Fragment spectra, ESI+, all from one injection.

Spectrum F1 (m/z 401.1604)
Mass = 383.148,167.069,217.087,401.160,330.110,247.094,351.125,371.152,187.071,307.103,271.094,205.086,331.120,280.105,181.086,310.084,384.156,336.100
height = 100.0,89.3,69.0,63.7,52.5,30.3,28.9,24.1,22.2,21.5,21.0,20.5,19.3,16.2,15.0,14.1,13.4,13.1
assignment = C22H23O6+ (loss of H2O),C9H11O3+,C13H13O3+ (loss of C9H12O4),precursor,-,C14H15O4+ (loss of C8H10O3),-,-,-,-,C16H15O4+ (loss of C6H10O3),C12H13O3+ (loss of C10H12O4),-,-,C10H13O3+,-,-,-
Annotation: Tentative composition C22H25O7+. tR 2.7 min.
Chance of each structure for C22H26O8 [M+H-H2O]+: syringaresinol, COc1cc(C2OCC3C(c4cc(OC)c(O)c(OC)c4)OCC23)cc(OC)c1O, p=0.30; none of these, p=0.70

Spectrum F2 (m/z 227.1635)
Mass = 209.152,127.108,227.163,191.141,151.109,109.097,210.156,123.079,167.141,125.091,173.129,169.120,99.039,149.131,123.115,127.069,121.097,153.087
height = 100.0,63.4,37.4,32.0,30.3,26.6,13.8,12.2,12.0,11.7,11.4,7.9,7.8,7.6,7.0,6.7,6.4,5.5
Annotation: Likely formula C13H22O3 ([M+H]+, ion C13H23O3+). tR 2.7 min.

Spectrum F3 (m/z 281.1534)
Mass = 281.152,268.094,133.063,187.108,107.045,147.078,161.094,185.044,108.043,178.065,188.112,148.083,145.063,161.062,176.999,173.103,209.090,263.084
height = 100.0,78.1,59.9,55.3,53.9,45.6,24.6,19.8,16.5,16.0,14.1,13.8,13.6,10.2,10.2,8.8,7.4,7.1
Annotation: Ion formula C19H21O2+; adduct and structure open. Another ion of the same compound would help confirm this. Much of the strong signal is not assigned to this ion. tR 2.8 min.

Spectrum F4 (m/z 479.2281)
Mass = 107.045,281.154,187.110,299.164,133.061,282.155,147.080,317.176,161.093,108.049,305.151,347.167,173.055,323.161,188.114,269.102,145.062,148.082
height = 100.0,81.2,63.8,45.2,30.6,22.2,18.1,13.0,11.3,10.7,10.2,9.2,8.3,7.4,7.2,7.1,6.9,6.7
assignment = -,C19H21O2+ (loss of C6H14O7),C13H15O+,C19H23O3+ (loss of C6H12O6),-,-,C10H11O+,C19H25O4+ (loss of C6H10O5),-,-,-,C16H27O8+ (loss of C9H8O),-,-,-,C13H17O6+,-,-
Annotation: Likely formula C25H34O9 ([M+H]+, ion C25H35O9+). This scan alone may not settle the call. tR 2.8 min.
Chance of each structure for C25H34O9 [M+H]+: OCC1OC(OC(CCc2ccc(O)cc2)CC(O)CCc2ccc(O)cc2)C(O)C(O)C1O, p=0.17; none of these, p=0.83

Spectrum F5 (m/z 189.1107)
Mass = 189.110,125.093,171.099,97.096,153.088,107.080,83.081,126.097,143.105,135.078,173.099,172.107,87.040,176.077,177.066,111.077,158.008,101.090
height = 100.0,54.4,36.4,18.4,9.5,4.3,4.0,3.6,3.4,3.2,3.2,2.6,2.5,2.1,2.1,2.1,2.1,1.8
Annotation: Tentatively Azelaic acid, O=C(O)CCCCCCCC(=O)O (C9H16O4, [M+H]+). tR 2.8 min.

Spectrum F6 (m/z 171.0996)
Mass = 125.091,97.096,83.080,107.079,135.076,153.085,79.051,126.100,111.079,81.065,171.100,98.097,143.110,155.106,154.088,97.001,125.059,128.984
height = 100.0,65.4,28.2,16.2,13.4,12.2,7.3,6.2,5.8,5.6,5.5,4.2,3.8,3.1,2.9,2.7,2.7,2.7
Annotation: Ion formula C9H15O3+; adduct and structure open. This scan alone may not settle the call. tR 2.8 min.

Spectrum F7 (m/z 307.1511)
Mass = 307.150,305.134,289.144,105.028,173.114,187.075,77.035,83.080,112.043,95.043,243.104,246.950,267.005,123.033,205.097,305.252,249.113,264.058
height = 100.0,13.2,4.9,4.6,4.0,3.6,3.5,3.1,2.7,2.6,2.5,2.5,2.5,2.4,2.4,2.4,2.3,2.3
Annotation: Tentative composition C15H24NaO5+. This scan alone may not settle the call. tR 2.8 min.

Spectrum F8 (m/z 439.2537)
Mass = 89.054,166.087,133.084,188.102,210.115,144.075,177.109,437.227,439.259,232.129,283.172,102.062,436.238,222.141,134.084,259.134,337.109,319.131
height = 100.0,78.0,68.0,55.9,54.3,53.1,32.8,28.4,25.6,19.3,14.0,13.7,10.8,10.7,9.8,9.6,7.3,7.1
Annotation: Small ions: 144.075 C5H10N3O2+. tR 2.8 min.

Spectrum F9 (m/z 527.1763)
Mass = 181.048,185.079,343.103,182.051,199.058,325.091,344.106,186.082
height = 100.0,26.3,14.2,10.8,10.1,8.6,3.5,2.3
assignment = C9H9O4+,C9H13O4+,C15H19O9+ (loss of C9H12O4),-,C9H11O5+,C15H17O8+,-,-
Annotation: [M+H]+ of C24H30O13; a weak lead is COc1cc(C(=O)OCC2OC(Oc3cc(OC)c(OC)c(OC)c3)C(O)C(O)C2O)cc(OC)c1O or something close to it. Likely class: Tannins. tR 2.9 min.
Chance of each structure for C24H30O13 [M+H]+: COc1cc(C(=O)OCC2OC(Oc3cc(OC)c(OC)c(OC)c3)C(O)C(O)C2O)cc(OC)c1O, p=0.12; COc1cc(OC)c(OC2OC(COC(=O)c3cc(OC)c(O)c(OC)c3)C(O)C(O)C2O)c(OC)c1 (in silico), p=0.04; none of these, p=0.84

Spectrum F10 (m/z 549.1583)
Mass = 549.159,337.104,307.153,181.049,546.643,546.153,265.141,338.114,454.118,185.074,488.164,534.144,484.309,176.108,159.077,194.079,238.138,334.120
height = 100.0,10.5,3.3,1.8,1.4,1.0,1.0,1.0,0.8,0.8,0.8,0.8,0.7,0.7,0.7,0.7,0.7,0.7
assignment = precursor,C18H18NaO5+,-,C9H9O4+,-,-,-,-,-,-,-,-,-,-,C9H12NaO+,-,-,-
Annotation: Likely formula C24H30O13 ([M+Na]+, ion C24H30NaO13+). Another ion of the same compound would help confirm this. tR 2.9 min.

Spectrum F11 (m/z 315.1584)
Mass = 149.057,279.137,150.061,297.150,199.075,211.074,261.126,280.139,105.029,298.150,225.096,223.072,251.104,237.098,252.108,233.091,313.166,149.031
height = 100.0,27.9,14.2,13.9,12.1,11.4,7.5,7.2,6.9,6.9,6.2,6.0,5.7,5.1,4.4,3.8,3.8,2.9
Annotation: Ion formula C19H23O4+; adduct and structure open. This scan alone may not settle the call. Much of the strong signal is not assigned to this ion. tR 2.9 min.

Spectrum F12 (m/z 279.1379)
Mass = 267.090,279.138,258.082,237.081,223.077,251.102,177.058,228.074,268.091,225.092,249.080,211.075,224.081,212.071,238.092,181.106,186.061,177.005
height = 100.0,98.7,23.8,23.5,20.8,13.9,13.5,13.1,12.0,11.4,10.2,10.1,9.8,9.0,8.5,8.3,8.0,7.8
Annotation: Tentative composition C19H19O2+. This scan alone may not settle the call. Much of the strong signal is not assigned to this ion. tR 2.9 min.

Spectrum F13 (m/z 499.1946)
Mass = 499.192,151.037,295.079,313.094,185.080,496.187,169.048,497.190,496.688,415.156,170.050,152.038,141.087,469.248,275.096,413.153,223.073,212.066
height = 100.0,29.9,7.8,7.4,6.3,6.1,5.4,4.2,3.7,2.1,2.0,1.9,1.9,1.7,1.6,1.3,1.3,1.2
assignment = precursor,-,-,-,C9H13O4+,-,-,-,-,-,-,-,C6H14NaO2+,-,-,-,-,-
Annotation: Likely formula C25H32O9 ([M+Na]+, ion C25H32NaO9+). Another ion of the same compound would help confirm this. tR 2.9 min.

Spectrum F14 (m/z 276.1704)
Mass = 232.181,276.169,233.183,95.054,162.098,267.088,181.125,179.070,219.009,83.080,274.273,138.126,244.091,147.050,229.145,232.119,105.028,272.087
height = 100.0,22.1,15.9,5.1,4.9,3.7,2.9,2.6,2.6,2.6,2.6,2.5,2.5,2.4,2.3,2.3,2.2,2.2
assignment = C14H22N3+ (loss of CO2),precursor,-,-,-,-,-,-,-,-,-,-,-,-,-,-,-,-
Annotation: Ion formula C15H22N3O2+; adduct and structure open. This scan alone may not settle the call. tR 2.9 min.
Chance of each structure for C15H21N3O2 [M+H]+: CCCCCc1cccn1C(Cc1cnc[nH]1)C(=O)O (in silico), p=0.10; none of these, p=0.90

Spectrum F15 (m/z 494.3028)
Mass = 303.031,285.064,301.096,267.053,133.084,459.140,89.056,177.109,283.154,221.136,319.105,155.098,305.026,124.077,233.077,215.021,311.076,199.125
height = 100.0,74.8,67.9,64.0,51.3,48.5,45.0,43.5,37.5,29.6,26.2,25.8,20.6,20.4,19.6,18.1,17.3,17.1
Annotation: Small ions: 124.077 C7H10NO+. tR 2.9 min.

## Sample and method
Source: Homo sapiens
Mass spectrometer: maXis
Material: skin
Clinical group: healthy
Title: DrugMetabolism
